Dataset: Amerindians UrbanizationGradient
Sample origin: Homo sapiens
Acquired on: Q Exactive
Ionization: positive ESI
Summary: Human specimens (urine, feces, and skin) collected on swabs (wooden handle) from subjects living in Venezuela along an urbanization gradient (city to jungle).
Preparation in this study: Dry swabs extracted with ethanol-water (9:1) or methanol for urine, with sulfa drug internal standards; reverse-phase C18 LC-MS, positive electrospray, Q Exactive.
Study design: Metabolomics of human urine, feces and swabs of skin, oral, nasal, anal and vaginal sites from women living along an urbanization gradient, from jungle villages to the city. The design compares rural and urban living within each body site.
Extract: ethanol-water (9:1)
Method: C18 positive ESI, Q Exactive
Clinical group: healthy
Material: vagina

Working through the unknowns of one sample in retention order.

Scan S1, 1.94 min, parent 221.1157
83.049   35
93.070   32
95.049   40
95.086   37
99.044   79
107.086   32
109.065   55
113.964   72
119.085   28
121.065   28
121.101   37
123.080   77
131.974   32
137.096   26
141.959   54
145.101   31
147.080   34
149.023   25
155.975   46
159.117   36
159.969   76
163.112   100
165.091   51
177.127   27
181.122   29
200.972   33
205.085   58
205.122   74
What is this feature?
Ion formula C13H17O3+; adduct and structure open. This scan alone may not settle the call.
Fragment ions: m/z 83.049 C5H7O+; m/z 93.070 C7H9+; m/z 95.049 C6H7O+; m/z 95.086 C7H11+; m/z 99.044 C5H7O2+; m/z 107.086 C8H11+; m/z 109.065 C7H9O+; m/z 119.085 C9H11+; m/z 121.065 C8H9O+; m/z 137.096 C9H13O+ (loss of C4H4O2); m/z 145.101 C11H13+ (loss of C2H4O3); m/z 147.080 C10H11O+ (loss of C3H6O2); m/z 149.023 C8H5O3+ (loss of C5H12); m/z 159.117 C12H15+ (loss of CH2O3); m/z 163.112 C11H15O+ (loss of C2H2O2); m/z 165.091 C10H13O2+ (loss of C3H4O); m/z 177.127 C12H17O+ (loss of CO2); m/z 205.085 C12H13O3+ (loss of CH4)

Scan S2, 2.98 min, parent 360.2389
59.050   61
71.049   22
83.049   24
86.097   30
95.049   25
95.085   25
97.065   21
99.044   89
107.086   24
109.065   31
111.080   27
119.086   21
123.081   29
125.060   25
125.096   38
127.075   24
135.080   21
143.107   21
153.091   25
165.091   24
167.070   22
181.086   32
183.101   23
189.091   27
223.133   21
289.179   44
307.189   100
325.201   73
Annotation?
Best ion formula, uncertain: C18H34NO6+.
Fragment ions: m/z 59.050 C3H7O+; m/z 71.049 C4H7O+; m/z 83.049 C5H7O+; m/z 95.049 C6H7O+; m/z 95.085 C7H11+; m/z 97.065 C6H9O+; m/z 99.044 C5H7O2+; m/z 107.086 C8H11+; m/z 109.065 C7H9O+; m/z 111.080 C7H11O+; m/z 119.086 C9H11+; m/z 125.060 C7H9O2+; m/z 127.075 C7H11O2+; m/z 135.080 C9H11O+; m/z 143.107 C8H15O2+; m/z 153.091 C9H13O2+; m/z 165.091 C10H13O2+; m/z 167.070 C9H11O3+; m/z 181.086 C10H13O3+; m/z 183.101 C10H15O3+; m/z 189.091 C12H13O2+; m/z 289.179 C18H25O3+ (loss of H9NO3); m/z 307.189 C18H27O4+ (loss of 2 H2O + NH3); m/z 325.201 C18H29O5+ (loss of H2O + NH3)

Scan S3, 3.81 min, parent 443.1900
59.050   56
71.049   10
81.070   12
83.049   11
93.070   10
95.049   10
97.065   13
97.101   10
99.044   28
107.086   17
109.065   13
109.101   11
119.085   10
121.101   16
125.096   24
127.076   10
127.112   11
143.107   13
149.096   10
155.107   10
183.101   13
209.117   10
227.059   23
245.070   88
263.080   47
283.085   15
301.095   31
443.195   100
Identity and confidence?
Mass differences fit C12H20O10 to 119.085. Fragments with one fitting formula: 119.085 C9H11+, 109.101 C8H13+, 107.086 C8H11+, 97.101 C7H13+, 93.070 C7H9+, 81.070 C6H9+, 71.049 C4H7O+, 59.050 C3H7O+.

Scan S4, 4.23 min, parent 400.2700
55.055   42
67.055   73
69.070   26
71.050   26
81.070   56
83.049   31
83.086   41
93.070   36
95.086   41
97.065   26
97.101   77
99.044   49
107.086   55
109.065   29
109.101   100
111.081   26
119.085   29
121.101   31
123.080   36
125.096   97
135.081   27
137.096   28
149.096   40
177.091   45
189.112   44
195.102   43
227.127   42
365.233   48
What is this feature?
Best ion formula, uncertain: C21H38NO6+. This ion alone may not settle the call.
Fragment ions: m/z 55.055 C4H7+; m/z 67.055 C5H7+; m/z 69.070 C5H9+; m/z 71.050 C4H7O+; m/z 81.070 C6H9+; m/z 83.049 C5H7O+; m/z 83.086 C6H11+; m/z 93.070 C7H9+; m/z 95.086 C7H11+; m/z 97.065 C6H9O+; m/z 97.101 C7H13+; m/z 99.044 C5H7O2+; m/z 107.086 C8H11+; m/z 109.065 C7H9O+; m/z 109.101 C8H13+; m/z 111.081 C7H11O+; m/z 119.085 C9H11+; m/z 135.081 C9H11O+; m/z 137.096 C9H13O+; m/z 149.096 C10H13O+; m/z 177.091 C11H13O2+; m/z 189.112 C9H17O4+; m/z 195.102 C11H15O3+; m/z 227.127 C12H19O4+; m/z 365.233 C21H33O5+ (loss of H2O + NH3)

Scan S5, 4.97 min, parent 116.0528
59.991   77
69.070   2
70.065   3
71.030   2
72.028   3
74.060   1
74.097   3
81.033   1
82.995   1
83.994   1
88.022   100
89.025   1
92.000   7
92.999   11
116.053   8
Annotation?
Likely formula C5H9NS ([M+H]+, ion C5H10NS+).
Fragment ions: m/z 59.991 CH2NS+ (loss of C4H8); m/z 88.022 C3H6NS+ (loss of C2H4); m/z 116.053 precursor
Structure candidates for C5H9NS [M+H]+, most likely first: Butyl isothiocyanate, CCCCN=C=S (0.34); butyl thiocyanate, CCCCSC#N (0.07); 2-isothiocyanatobutane, CCC(C)N=C=S (0.05); none of these (0.54)

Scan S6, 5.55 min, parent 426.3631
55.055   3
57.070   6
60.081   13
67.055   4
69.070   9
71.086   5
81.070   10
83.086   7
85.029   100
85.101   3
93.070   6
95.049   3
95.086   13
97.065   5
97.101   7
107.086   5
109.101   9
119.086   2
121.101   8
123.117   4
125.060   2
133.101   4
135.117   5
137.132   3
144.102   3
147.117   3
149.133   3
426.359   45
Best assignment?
Fragments with one fitting formula: 135.117 C10H15+, 109.101 C8H13+, 107.086 C8H11+, 97.101 C7H13+, 95.086 C7H11+, 93.070 C7H9+, 85.029 C4H5O2+, 83.086 C6H11+, 81.070 C6H9+, 69.070 C5H9+, 60.081 C3H10N+, 57.070 C4H9+.

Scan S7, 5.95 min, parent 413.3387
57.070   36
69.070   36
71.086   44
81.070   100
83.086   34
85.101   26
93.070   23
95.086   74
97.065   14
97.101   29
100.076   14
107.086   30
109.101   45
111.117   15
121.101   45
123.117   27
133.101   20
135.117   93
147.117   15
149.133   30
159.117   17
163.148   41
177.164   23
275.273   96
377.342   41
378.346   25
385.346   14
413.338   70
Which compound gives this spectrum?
Ranked ion formulas (unconfirmed): C23H45N2O4+ (score 0.29, explains 91%). Fragments with one fitting formula: 163.148 C12H19+, 159.117 C12H15+, 149.133 C11H17+, 147.117 C11H15+, 135.117 C10H15+, 123.117 C9H15+, 111.117 C8H15+, 109.101 C8H13+, 107.086 C8H11+, 97.101 C7H13+, 95.086 C7H11+, 93.070 C7H9+, 85.101 C6H13+, 83.086 C6H11+, 81.070 C6H9+, 71.086 C5H11+, 69.070 C5H9+, 57.070 C4H9+.

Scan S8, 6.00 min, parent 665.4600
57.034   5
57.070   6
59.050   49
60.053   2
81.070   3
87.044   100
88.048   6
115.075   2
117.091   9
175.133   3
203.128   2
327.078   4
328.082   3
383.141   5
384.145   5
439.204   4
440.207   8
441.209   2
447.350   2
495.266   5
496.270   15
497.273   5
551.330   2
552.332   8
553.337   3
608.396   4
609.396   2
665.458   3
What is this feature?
Fragments with one fitting formula: 87.044 C4H7O2+, 59.050 C3H7O+, 57.070 C4H9+.

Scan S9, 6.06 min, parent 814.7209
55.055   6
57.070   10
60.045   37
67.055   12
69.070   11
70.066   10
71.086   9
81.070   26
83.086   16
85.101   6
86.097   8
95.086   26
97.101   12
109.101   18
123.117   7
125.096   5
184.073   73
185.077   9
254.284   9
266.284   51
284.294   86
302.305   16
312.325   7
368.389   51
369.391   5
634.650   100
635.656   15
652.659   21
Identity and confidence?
Fragments with one fitting formula: 123.117 C9H15+, 109.101 C8H13+, 97.101 C7H13+, 95.086 C7H11+, 86.097 C5H12N+, 85.101 C6H13+, 83.086 C6H11+, 81.070 C6H9+, 71.086 C5H11+, 70.066 C4H8N+, 69.070 C5H9+, 67.055 C5H7+, 60.045 C2H6NO+, 57.070 C4H9+, 55.055 C4H7+.

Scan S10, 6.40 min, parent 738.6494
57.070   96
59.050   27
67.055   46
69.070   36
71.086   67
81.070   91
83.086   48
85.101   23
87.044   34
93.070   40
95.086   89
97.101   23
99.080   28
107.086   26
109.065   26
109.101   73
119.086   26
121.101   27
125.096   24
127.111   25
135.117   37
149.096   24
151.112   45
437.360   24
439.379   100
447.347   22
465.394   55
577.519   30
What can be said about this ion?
Fragments with one fitting formula: 151.112 C10H15O+, 135.117 C10H15+, 119.086 C9H11+, 109.101 C8H13+, 107.086 C8H11+, 97.101 C7H13+, 95.086 C7H11+, 93.070 C7H9+, 87.044 C4H7O2+, 85.101 C6H13+, 83.086 C6H11+, 81.070 C6H9+, 71.086 C5H11+, 69.070 C5H9+, 67.055 C5H7+, 59.050 C3H7O+, 57.070 C4H9+.

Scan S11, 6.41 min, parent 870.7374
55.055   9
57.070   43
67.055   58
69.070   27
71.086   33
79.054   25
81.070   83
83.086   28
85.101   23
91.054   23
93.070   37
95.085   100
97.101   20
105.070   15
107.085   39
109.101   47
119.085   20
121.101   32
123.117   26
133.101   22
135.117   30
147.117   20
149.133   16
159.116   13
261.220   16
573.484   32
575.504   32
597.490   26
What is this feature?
Best ion formula, uncertain: C58H96NO4+. This ion alone may not settle the call.
Fragment ions: m/z 55.055 C4H7+; m/z 57.070 C4H9+; m/z 67.055 C5H7+; m/z 69.070 C5H9+; m/z 71.086 C5H11+; m/z 79.054 C6H7+; m/z 81.070 C6H9+; m/z 83.086 C6H11+; m/z 85.101 C6H13+; m/z 91.054 C7H7+; m/z 93.070 C7H9+; m/z 95.085 C7H11+; m/z 97.101 C7H13+; m/z 105.070 C8H9+; m/z 107.085 C8H11+; m/z 109.101 C8H13+; m/z 119.085 C9H11+; m/z 123.117 C9H15+; m/z 135.117 C10H15+; m/z 147.117 C11H15+; m/z 149.133 C11H17+; m/z 159.116 C12H15+; m/z 261.220 C18H29O+; m/z 575.504 C37H67O4+; m/z 597.490 C39H65O4+

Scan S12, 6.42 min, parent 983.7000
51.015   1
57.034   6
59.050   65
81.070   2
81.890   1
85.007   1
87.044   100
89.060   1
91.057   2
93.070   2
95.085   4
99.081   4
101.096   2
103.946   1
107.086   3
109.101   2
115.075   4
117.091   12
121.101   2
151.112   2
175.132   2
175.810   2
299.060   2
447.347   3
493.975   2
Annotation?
Fragments with one fitting formula: 87.044 C4H7O2+, 59.050 C3H7O+, 57.034 C3H5O+.

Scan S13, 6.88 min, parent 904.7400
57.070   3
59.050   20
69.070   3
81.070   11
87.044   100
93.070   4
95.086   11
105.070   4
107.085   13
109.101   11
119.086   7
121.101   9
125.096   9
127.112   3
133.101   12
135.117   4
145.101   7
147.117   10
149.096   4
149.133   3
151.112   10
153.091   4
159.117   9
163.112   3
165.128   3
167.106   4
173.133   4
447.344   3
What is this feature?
Fragments with one fitting formula: 159.117 C12H15+, 147.117 C11H15+, 145.101 C11H13+, 119.086 C9H11+, 109.101 C8H13+, 107.085 C8H11+, 95.086 C7H11+, 87.044 C4H7O2+, 81.070 C6H9+, 59.050 C3H7O+.

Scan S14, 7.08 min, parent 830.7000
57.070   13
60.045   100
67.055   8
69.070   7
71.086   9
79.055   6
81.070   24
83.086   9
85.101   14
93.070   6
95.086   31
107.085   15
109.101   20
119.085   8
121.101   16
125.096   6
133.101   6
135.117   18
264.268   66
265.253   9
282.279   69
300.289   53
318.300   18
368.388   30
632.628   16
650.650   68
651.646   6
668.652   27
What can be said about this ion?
Fragments with one fitting formula: 135.117 C10H15+, 119.085 C9H11+, 109.101 C8H13+, 107.085 C8H11+, 95.086 C7H11+, 93.070 C7H9+, 85.101 C6H13+, 83.086 C6H11+, 81.070 C6H9+, 79.055 C6H7+, 71.086 C5H11+, 69.070 C5H9+, 67.055 C5H7+, 60.045 C2H6NO+, 57.070 C4H9+.

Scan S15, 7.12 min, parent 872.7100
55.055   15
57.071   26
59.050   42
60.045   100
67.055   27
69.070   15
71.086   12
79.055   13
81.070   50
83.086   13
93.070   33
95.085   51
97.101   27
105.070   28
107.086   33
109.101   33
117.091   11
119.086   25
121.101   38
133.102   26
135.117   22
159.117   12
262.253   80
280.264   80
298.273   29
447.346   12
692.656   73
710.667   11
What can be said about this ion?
Fragments with one fitting formula: 159.117 C12H15+, 135.117 C10H15+, 119.086 C9H11+, 109.101 C8H13+, 107.086 C8H11+, 105.070 C8H9+, 97.101 C7H13+, 95.085 C7H11+, 93.070 C7H9+, 83.086 C6H11+, 81.070 C6H9+, 79.055 C6H7+, 71.086 C5H11+, 69.070 C5H9+, 67.055 C5H7+, 60.045 C2H6NO+, 59.050 C3H7O+, 57.071 C4H9+, 55.055 C4H7+.

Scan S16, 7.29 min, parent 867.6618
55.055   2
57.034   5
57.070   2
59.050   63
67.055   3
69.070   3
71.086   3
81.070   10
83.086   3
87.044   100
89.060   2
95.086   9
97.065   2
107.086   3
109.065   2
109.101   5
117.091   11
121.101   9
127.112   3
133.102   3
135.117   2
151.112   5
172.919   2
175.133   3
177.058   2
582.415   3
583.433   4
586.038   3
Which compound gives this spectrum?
Fragments with one fitting formula: 109.101 C8H13+, 95.086 C7H11+, 87.044 C4H7O2+, 81.070 C6H9+, 59.050 C3H7O+.

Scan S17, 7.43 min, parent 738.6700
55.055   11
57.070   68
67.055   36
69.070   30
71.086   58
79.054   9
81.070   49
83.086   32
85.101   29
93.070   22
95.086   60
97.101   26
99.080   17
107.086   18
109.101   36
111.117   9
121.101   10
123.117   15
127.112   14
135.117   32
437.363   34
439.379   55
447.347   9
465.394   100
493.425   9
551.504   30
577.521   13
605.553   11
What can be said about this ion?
Ranked ion formulas (unconfirmed): C44H88N3O5+ (score 0.12, explains 100%). Fragments with one fitting formula: 135.117 C10H15+, 123.117 C9H15+, 111.117 C8H15+, 109.101 C8H13+, 107.086 C8H11+, 97.101 C7H13+, 95.086 C7H11+, 93.070 C7H9+, 85.101 C6H13+, 83.086 C6H11+, 81.070 C6H9+, 79.054 C6H7+, 71.086 C5H11+, 69.070 C5H9+, 67.055 C5H7+, 57.070 C4H9+, 55.055 C4H7+.

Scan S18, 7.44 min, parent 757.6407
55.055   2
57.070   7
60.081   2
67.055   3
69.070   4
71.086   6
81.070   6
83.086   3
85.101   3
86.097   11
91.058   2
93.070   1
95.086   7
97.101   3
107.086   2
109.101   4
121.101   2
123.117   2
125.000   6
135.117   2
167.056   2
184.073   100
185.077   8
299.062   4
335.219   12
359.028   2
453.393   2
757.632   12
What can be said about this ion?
Fragments with one fitting formula: 95.086 C7H11+, 86.097 C5H12N+, 81.070 C6H9+, 71.086 C5H11+, 57.070 C4H9+.

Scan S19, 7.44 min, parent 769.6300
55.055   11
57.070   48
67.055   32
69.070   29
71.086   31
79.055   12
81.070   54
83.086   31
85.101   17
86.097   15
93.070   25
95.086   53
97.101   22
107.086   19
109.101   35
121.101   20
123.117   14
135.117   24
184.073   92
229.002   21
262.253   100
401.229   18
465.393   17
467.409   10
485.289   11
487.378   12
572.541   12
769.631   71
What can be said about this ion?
Fragments with one fitting formula: 135.117 C10H15+, 123.117 C9H15+, 109.101 C8H13+, 107.086 C8H11+, 97.101 C7H13+, 95.086 C7H11+, 93.070 C7H9+, 86.097 C5H12N+, 85.101 C6H13+, 83.086 C6H11+, 81.070 C6H9+, 79.055 C6H7+, 71.086 C5H11+, 69.070 C5H9+, 67.055 C5H7+, 57.070 C4H9+, 55.055 C4H7+.
